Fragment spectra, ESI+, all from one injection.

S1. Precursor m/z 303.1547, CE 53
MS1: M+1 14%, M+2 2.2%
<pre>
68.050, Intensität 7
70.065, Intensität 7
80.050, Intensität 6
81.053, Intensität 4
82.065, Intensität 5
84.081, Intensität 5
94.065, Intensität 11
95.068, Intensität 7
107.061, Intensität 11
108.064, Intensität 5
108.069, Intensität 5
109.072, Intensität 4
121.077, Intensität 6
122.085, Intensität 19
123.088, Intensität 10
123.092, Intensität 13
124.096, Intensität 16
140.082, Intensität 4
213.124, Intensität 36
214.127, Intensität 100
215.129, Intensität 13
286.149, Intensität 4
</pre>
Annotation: Precursor loses C6H12O6 to 123.092. Small ions: 123.092 C7H11N2+, 107.061 C6H7N2+, 94.065 C6H8N+, 84.081 C5H10N+, 80.050 C5H6N+, 70.065 C4H8N+, 68.050 C4H6N+. Formula: undetermined. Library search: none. tR 21.6 min.

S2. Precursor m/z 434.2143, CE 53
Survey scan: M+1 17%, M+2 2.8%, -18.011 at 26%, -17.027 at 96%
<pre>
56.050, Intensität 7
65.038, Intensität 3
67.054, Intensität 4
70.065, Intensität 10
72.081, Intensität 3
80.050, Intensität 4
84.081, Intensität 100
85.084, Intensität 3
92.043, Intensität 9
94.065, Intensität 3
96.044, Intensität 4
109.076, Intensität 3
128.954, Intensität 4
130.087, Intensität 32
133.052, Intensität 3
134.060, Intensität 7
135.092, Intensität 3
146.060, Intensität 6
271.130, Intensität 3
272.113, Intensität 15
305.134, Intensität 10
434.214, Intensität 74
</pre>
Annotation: Tentative formulas, best first: C18H32N3O9+ (score 0.70, explains 83%). Top candidate: [M+H]+ of C18H31N3O9. Under C18H32N3O9+: assigned ions: 272.113 C12H18NO6+, 146.060 C9H8NO+, 134.060 C8H8NO+, 130.087 C6H12NO2+, 84.081 C5H10N+, 80.050 C5H6N+, 70.065 C4H8N+, 67.054 C5H7+, 56.050 C3H6N+. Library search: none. tR 21.7 min.

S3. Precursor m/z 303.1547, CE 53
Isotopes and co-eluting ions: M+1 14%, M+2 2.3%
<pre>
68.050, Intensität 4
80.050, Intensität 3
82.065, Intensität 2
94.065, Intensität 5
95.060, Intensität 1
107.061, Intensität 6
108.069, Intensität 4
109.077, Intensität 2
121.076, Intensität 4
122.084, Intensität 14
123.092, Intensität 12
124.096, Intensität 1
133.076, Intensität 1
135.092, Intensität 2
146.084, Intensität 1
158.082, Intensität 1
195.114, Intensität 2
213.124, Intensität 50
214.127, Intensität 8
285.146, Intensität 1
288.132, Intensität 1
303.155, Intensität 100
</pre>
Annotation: Tentative composition C13H23N2O6+. Confidence 0.59. tR 21.7 min.
Candidates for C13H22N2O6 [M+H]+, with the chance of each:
CC(c1cnc(CC(O)C(O)CO)cn1)C(O)C(O)CO 21%
CC(C(O)CO)C(O)c1cnc(CC(O)C(O)CO)cn1 7%
CC(Cc1cnc(C(O)C(O)C(O)CO)cn1)C(O)CO 6%
something else 66%
Peaks:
68.050 C4H6N+
80.050 C5H6N+
82.065 C5H8N+
94.065 C6H8N+
107.061 C6H7N2+
121.076 C7H9N2+
122.084 C7H10N2+•
123.092 C7H11N2+
213.124 C10H17N2O3+
303.155 precursor

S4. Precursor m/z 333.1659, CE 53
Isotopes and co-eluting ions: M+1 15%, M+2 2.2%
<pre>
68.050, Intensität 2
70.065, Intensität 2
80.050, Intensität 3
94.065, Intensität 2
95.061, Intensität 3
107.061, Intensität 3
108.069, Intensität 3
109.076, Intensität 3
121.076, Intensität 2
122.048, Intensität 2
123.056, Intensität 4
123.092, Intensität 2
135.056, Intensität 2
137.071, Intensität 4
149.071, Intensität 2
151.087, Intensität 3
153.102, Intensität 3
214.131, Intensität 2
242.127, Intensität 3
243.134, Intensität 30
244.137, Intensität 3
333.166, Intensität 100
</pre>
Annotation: Tentative composition C14H25N2O7+. Confidence 0.77. tR 21.7 min.
Peaks:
68.050 C4H6N+
70.065 C4H8N+
80.050 C5H6N+
94.065 C6H8N+
95.061 C5H7N2+
107.061 C6H7N2+
108.069 C6H8N2+•
109.076 C6H9N2+
121.076 C7H9N2+
123.056 C6H7N2O+
123.092 C7H11N2+
135.056 C7H7N2O+
137.071 C7H9N2O+
149.071 C8H9N2O+
151.087 C8H11N2O+
153.102 C8H13N2O+
243.134 C11H19N2O4+
333.166 precursor

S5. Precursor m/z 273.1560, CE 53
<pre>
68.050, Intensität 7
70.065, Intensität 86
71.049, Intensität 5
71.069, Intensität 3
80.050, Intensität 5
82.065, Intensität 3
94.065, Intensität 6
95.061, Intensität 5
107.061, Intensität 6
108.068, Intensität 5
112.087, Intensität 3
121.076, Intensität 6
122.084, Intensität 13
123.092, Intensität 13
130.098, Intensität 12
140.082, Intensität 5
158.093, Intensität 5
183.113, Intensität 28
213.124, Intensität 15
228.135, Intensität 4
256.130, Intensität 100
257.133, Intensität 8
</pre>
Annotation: Precursor loses NH3 to 256.130. Tentative formulas, best first: C11H21N4O4+ (score 0.98, explains 96%). Top candidate: [M+H]+ of C11H20N4O4. Under C11H21N4O4+: main product ions: 256.130 C11H18N3O4+, 213.124 C10H17N2O3+, 183.113 C9H15N2O2+, 158.093 C6H12N3O2+, 140.082 C6H10N3O+, 130.098 C5H12N3O+, 123.092 C7H11N2+, 121.076 C7H9N2+, 107.061 C6H7N2+, 95.061 C5H7N2+, 94.065 C6H8N+, 80.050 C5H6N+, 71.049 C4H7O+, 70.065 C4H8N+, 68.050 C4H6N+. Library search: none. The spectrum may be mixed. tR 21.7 min.

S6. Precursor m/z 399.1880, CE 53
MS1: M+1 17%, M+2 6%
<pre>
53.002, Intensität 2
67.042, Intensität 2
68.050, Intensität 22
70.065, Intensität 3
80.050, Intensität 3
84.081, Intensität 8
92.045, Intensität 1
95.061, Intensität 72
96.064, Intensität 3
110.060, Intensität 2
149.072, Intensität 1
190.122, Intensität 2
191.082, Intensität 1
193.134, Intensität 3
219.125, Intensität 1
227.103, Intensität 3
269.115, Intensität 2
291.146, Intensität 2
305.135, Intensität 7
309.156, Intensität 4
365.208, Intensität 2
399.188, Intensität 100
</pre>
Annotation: Tentative formulas, best first: C17H27N4O7+ (score 0.53, explains 86%). Top candidate: [M+H]+ of C17H26N4O7. Under C17H27N4O7+: main product ions: 309.156 C14H21N4O4+, 305.135 C12H21N2O7+, 95.061 C5H7N2+, 84.081 C5H10N+, 70.065 C4H8N+, 68.050 C4H6N+. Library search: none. tR 21.8 min.

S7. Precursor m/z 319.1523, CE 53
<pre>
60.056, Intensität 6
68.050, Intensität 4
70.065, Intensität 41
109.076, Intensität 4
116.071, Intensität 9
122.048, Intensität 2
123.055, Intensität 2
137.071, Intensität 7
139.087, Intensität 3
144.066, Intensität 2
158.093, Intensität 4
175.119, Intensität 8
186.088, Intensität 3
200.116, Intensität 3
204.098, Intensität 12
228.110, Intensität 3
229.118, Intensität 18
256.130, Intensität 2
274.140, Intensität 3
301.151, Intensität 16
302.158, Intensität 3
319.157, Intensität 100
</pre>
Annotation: Small ions: 158.093 C6H12N3O2+, 144.066 C6H10NO3+, 139.087 C7H11N2O+, 137.071 C7H9N2O+, 123.055 C6H7N2O+, 116.071 C5H10NO2+, 109.076 C6H9N2+, 70.065 C4H8N+, 68.050 C4H6N+. Possible markers: 70.065 (proline immonium). Formula: undetermined. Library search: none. The spectrum may be mixed. tR 21.8 min.

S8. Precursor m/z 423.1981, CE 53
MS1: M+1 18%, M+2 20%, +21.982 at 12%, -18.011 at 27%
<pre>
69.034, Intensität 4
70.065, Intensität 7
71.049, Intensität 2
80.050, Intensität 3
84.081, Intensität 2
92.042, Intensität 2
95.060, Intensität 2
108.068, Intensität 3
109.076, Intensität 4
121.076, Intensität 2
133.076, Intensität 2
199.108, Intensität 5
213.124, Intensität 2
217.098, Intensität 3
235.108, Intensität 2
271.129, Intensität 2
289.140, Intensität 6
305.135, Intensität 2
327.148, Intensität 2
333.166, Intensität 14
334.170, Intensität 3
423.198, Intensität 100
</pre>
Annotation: Tentative formulas, best first: C17H31N2O10+ (score 0.59, explains 83%). Top candidate: [M+H]+ of C17H30N2O10. Under C17H31N2O10+: assigned ions: 333.166 C14H25N2O7+, 305.135 C12H21N2O7+, 289.140 C12H21N2O6+, 271.129 C12H19N2O5+, 217.098 C12H13N2O2+, 213.124 C10H17N2O3+, 199.108 C9H15N2O3+, 133.076 C8H9N2+, 121.076 C7H9N2+, 109.076 C6H9N2+, 95.060 C5H7N2+, 84.081 C5H10N+, 80.050 C5H6N+, 71.049 C4H7O+, 70.065 C4H8N+, 69.034 C4H5O+. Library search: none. tR 21.7 min.

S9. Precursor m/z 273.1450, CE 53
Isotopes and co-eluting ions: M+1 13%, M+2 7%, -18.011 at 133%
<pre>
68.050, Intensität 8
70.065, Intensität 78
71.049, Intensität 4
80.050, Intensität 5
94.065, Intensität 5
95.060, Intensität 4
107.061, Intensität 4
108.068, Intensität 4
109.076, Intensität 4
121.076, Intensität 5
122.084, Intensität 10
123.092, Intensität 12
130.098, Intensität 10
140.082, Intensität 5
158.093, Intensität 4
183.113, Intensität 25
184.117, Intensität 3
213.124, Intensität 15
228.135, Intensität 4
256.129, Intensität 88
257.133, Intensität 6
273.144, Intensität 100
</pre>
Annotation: Tentative composition C12H21N2O5+. This spectrum alone may not be enough to confirm it. Confidence 0.76. tR 21.7 min.
Peaks:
68.050 C4H6N+
70.065 C4H8N+
71.049 C4H7O+
80.050 C5H6N+
94.065 C6H8N+
95.060 C5H7N2+
107.061 C6H7N2+
109.076 C6H9N2+
121.076 C7H9N2+
122.084 C7H10N2+•
123.092 C7H11N2+
183.113 C9H15N2O2+
213.124 C10H17N2O3+
273.144 precursor

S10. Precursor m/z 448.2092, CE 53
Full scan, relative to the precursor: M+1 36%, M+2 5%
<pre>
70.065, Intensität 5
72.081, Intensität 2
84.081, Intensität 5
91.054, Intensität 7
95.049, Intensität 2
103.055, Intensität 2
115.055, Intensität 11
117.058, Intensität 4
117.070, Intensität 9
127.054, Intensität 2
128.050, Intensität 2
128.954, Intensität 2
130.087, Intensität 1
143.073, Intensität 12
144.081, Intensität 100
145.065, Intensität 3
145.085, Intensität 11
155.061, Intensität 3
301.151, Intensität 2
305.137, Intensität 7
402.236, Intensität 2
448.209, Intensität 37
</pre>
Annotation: Small ions: 144.081 C10H10N+, 117.070 C9H9+, 115.055 C9H7+, 91.054 C7H7+. Tentative formulas, best first: C22H30N3O7+ (score 0.16, explains 91%). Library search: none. tR 21.6 min.

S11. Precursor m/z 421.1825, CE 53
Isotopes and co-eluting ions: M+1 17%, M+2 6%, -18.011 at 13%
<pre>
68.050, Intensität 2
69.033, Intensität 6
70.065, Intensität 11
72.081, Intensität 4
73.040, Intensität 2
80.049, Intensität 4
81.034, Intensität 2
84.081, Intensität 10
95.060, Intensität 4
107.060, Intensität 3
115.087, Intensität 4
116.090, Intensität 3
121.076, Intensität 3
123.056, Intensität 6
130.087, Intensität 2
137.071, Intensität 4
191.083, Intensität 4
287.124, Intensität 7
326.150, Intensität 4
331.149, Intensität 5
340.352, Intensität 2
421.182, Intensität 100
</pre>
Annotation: Tentative formulas, best first: C17H29N2O10+ (score 0.80, explains 83%). Top candidate: [M+H]+ of C17H28N2O10. Under C17H29N2O10+: assigned ions: 287.124 C12H19N2O6+, 191.083 C10H11N2O2+, 137.071 C7H9N2O+, 130.087 C6H12NO2+, 123.056 C6H7N2O+, 121.076 C7H9N2+, 115.087 C5H11N2O+, 107.060 C6H7N2+, 95.060 C5H7N2+, 84.081 C5H10N+, 81.034 C5H5O+, 80.049 C5H6N+, 73.040 C2H5N2O+, 72.081 C4H10N+, 70.065 C4H8N+, 69.033 C4H5O+, 68.050 C4H6N+. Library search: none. tR 21.7 min.

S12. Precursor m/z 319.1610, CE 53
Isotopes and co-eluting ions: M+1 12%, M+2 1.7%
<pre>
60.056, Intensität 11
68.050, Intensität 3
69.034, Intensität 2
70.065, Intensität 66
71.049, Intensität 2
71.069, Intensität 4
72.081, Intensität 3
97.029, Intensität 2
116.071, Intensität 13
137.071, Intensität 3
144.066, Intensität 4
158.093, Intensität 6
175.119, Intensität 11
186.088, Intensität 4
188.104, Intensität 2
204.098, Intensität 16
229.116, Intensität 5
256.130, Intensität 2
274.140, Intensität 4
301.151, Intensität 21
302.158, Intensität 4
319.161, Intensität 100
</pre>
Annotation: Likely formula C12H22N4O6 ([M+H]+, ion C12H23N4O6+). Likely class: Carboxylic acids and derivatives. Confidence 0.80. tR 21.7 min.
Candidates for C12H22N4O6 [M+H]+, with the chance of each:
Imidazolone A, NC(CCCN=C1NC(=O)C(CC(O)C(O)CO)N1)C(=O)O 11%
NC1=NC(CC(O)C(O)CO)C(=O)N1CCCC(N)C(=O)O 10%
NC(CCCN=C1NC(C(=O)O)CC(C(O)CO)N1)C(=O)O (in silico) 3%
NC(CCCN=C1NCC(C(=O)C(O)C(O)CO)N1)C(=O)O (in silico) 3%
something else 73%
Peaks:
68.050 C4H6N+
70.065 C4H8N+
72.081 C4H10N+
116.071 C5H10NO2+
137.071 C7H9N2O+
144.066 C6H10NO3+
158.093 C6H12N3O2+
175.119 C6H15N4O2+
186.088 C7H12N3O3+
204.098 C7H14N3O4+
274.140 C11H20N3O5+
301.151 C12H21N4O5+
319.161 precursor

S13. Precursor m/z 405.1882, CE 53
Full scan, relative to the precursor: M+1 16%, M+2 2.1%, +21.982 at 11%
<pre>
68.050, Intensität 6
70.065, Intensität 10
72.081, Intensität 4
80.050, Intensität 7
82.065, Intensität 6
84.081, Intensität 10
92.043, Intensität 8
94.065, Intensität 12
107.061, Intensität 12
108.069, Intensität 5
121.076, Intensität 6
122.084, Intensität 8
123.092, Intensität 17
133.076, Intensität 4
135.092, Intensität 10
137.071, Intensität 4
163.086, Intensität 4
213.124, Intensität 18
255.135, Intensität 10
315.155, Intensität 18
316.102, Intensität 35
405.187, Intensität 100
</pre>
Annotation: Small ions: 163.086 C9H11N2O+, 137.071 C7H9N2O+, 135.092 C8H11N2+, 133.076 C8H9N2+, 123.092 C7H11N2+, 121.076 C7H9N2+, 107.061 C6H7N2+, 94.065 C6H8N+, 84.081 C5H10N+, 82.065 C5H8N+, 80.050 C5H6N+, 72.081 C4H10N+, 70.065 C4H8N+, 68.050 C4H6N+. Possible markers: 84.081 (lysine or pipecolate immonium), 70.065 (proline immonium). Formula: undetermined. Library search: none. tR 21.7 min.

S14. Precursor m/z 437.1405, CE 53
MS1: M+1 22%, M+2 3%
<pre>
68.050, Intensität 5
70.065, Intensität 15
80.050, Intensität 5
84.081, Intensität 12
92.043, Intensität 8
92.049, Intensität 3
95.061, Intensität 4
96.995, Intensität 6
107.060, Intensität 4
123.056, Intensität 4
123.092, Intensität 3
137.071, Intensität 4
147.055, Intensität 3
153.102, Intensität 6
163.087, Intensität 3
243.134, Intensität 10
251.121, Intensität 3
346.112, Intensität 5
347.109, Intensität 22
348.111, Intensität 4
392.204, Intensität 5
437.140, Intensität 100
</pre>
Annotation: Small ions: 153.102 C8H13N2O+, 137.071 C7H9N2O+, 123.092 C7H11N2+, 123.056 C6H7N2O+, 107.060 C6H7N2+, 95.061 C5H7N2+, 92.049 C6H6N+, 84.081 C5H10N+, 80.050 C5H6N+, 70.065 C4H8N+, 68.050 C4H6N+. Possible markers: 84.081 (lysine or pipecolate immonium), 70.065 (proline immonium). Tentative formulas, best first: C16H25N2O12+ (score 0.49, explains 77%). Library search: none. tR 21.6 min.

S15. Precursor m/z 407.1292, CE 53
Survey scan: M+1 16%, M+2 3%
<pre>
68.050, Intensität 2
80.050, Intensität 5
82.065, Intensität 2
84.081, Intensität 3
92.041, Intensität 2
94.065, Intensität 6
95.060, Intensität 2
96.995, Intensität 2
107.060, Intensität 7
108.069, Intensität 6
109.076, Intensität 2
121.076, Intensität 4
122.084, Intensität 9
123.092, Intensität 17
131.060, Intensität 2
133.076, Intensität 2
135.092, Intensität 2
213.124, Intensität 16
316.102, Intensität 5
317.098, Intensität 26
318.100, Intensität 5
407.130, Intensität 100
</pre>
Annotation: Small ions: 135.092 C8H11N2+, 133.076 C8H9N2+, 131.060 C8H7N2+, 123.092 C7H11N2+, 121.076 C7H9N2+, 109.076 C6H9N2+, 107.060 C6H7N2+, 95.060 C5H7N2+, 94.065 C6H8N+, 84.081 C5H10N+, 82.065 C5H8N+, 80.050 C5H6N+, 68.050 C4H6N+. Tentative formulas, best first: C15H23N2O11+ (score 0.26, explains 89%). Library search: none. tR 21.8 min.

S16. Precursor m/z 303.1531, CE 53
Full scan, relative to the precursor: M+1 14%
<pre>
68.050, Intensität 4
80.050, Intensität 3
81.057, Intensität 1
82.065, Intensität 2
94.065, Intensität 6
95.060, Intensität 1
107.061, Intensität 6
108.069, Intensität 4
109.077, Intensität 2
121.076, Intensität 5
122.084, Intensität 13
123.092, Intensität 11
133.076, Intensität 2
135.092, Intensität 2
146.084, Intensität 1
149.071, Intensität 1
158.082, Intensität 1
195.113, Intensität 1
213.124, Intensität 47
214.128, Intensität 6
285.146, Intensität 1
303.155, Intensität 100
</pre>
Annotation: Small ions: 123.092 C7H11N2+, 121.076 C7H9N2+, 107.061 C6H7N2+, 94.065 C6H8N+, 82.065 C5H8N+, 80.050 C5H6N+, 68.050 C4H6N+. Formula: undetermined. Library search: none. tR 21.7 min.

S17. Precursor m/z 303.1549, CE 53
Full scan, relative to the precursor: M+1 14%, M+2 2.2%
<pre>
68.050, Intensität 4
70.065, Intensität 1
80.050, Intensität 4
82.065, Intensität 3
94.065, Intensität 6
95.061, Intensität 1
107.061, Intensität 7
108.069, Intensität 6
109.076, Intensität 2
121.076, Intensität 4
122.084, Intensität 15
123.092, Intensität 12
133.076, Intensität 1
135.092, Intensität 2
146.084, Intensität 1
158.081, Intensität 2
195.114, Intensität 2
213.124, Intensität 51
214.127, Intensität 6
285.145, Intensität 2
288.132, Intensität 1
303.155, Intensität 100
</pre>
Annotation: Tentative composition C13H23N2O6+. Confidence 0.59. tR 21.8 min.
Candidates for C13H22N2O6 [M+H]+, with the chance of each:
CC(c1cnc(CC(O)C(O)CO)cn1)C(O)C(O)CO 21%
CC(C(O)CO)C(O)c1cnc(CC(O)C(O)CO)cn1 7%
CC(Cc1cnc(C(O)C(O)C(O)CO)cn1)C(O)CO 6%
something else 66%
Peaks:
68.050 C4H6N+
80.050 C5H6N+
82.065 C5H8N+
94.065 C6H8N+
107.061 C6H7N2+
108.069 C6H8N2+•
109.076 C6H9N2+
121.076 C7H9N2+
122.084 C7H10N2+•
123.092 C7H11N2+
213.124 C10H17N2O3+
303.155 precursor

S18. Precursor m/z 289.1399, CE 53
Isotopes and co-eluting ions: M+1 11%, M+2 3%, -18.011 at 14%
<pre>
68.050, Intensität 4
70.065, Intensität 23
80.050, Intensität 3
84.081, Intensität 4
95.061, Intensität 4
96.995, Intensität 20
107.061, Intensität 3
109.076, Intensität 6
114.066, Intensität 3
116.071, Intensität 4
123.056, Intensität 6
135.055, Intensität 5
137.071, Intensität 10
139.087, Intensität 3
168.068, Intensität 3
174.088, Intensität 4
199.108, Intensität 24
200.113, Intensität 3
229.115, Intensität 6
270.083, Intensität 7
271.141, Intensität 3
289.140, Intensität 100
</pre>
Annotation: Tentative composition C12H21N2O6+. Confidence 0.63. tR 21.8 min.
Peaks:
68.050 C4H6N+
70.065 C4H8N+
80.050 C5H6N+
84.081 C5H10N+
95.061 C5H7N2+
107.061 C6H7N2+
109.076 C6H9N2+
116.071 C5H10NO2+
123.056 C6H7N2O+
135.055 C7H7N2O+
137.071 C7H9N2O+
139.087 C7H11N2O+
168.068 C11H8N2+•
199.108 C9H15N2O3+
289.140 precursor

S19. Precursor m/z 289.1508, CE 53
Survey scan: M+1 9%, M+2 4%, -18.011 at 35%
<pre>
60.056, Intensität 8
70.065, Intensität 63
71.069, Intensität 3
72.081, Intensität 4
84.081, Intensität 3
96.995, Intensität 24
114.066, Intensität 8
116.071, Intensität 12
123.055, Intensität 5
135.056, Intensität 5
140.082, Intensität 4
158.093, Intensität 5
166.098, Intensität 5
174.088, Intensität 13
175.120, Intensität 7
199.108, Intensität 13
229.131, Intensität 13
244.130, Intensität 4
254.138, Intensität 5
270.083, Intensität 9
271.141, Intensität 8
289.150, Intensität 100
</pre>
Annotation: Likely formula C11H20N4O5 ([M+H]+, ion C11H21N4O5+). Confidence 0.75. tR 21.6 min.
Candidates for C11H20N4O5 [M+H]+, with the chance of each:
NC(CCCN=C1NC(=O)C(CC(O)CO)N1)C(=O)O 30%
CC1(C(O)CO)NC(=NCCCC(N)C(=O)O)NC1=O 5%
something else 65%
Peaks:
70.065 C4H8N+
72.081 C4H10N+
84.081 C5H10N+
114.066 C4H8N3O+
116.071 C5H10NO2+
123.055 C6H7N2O+
135.056 C7H7N2O+
140.082 C6H10N3O+
158.093 C6H12N3O2+
166.098 C8H12N3O+
174.088 C6H12N3O3+
175.120 C6H15N4O2+
199.108 C9H15N2O3+
229.131 C9H17N4O3+
244.130 C10H18N3O4+
271.141 C11H19N4O4+
289.150 precursor

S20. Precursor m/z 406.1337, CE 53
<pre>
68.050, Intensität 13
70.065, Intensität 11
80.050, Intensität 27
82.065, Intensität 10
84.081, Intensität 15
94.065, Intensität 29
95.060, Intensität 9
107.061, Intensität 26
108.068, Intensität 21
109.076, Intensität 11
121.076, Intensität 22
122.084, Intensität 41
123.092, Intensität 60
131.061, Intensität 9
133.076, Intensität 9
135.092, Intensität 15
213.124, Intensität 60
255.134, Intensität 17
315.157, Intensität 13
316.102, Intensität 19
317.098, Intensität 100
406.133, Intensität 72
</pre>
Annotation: Small ions: 135.092 C8H11N2+, 133.076 C8H9N2+, 131.061 C8H7N2+, 123.092 C7H11N2+, 121.076 C7H9N2+, 109.076 C6H9N2+, 107.061 C6H7N2+, 95.060 C5H7N2+, 94.065 C6H8N+, 84.081 C5H10N+, 82.065 C5H8N+, 80.050 C5H6N+, 70.065 C4H8N+, 68.050 C4H6N+. Formula: undetermined. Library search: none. tR 21.8 min.

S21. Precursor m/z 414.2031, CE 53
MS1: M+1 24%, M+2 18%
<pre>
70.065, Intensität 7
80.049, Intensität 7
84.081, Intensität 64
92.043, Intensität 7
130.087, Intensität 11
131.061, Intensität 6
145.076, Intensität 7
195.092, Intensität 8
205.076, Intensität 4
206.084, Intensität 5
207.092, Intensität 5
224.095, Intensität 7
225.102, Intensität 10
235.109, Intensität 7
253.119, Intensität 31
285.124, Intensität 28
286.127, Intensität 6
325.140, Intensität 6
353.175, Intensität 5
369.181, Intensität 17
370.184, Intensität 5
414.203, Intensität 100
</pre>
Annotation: Precursor loses CH3NO to 369.181. Tentative formulas, best first: C22H28N3O5+ (score 0.77, explains 81%). Top candidate: [M+H]+ of C22H27N3O5. Under C22H28N3O5+: fragments: 369.181 C21H25N2O4+, 285.124 C16H17N2O3+, 253.119 C12H17N2O4+, 225.102 C14H13N2O+, 207.092 C14H11N2+, 205.076 C14H9N2+, 195.092 C13H11N2+, 145.076 C9H9N2+, 131.061 C8H7N2+, 130.087 C6H12NO2+, 84.081 C5H10N+, 80.049 C5H6N+, 70.065 C4H8N+. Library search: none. tR 21.7 min.

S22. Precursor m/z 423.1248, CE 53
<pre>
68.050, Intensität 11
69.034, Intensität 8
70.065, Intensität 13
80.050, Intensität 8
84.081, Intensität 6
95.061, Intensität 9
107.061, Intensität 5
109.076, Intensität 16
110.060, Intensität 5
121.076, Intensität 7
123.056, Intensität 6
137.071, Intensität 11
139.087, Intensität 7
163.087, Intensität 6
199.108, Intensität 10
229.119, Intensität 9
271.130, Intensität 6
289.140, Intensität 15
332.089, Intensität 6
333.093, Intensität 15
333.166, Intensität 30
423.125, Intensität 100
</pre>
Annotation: Small ions: 139.087 C7H11N2O+, 137.071 C7H9N2O+, 123.056 C6H7N2O+, 121.076 C7H9N2+, 110.060 C6H8NO+, 109.076 C6H9N2+, 107.061 C6H7N2+, 95.061 C5H7N2+, 84.081 C5H10N+, 80.050 C5H6N+, 70.065 C4H8N+, 69.034 C4H5O+, 68.050 C4H6N+. Possible markers: 84.081 (lysine or pipecolate immonium), 70.065 (proline immonium). Formula: undetermined. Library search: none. The spectrum may be mixed. tR 21.8 min.

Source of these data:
Source given for the study: Mus musculus
Mass spectrometer: Thermo Q Exactive Orbitrap
Preparation in this study: Stool homogenized in 50% acetonitrile, extracted with cold methanol containing labelled internal standards; 10 uL injected on HILIC (ZIC-pHILIC) LC-MS, Q Exactive Orbitrap, full scan with polarity switching, 85-1275 m/z; IDEOM processing.
Study design: Germ-free NOD mice were colonized with stool microbiota from human trial participants who did or did not respond to short-chain fatty acid biotherapy. Stool metabolomes of the pups were compared between mice receiving responder and non-responder microbiota.
Sample: chromatography: HILIC; Merck SeQuant ZIC-pHILIC (150 x 2.1mm,5um); material: Feces
Data set: Human to mouse microbiota transfer model demonstrates disease-modifying effects of the short-chain fatty acid biotherapy modified microbiota
Accession: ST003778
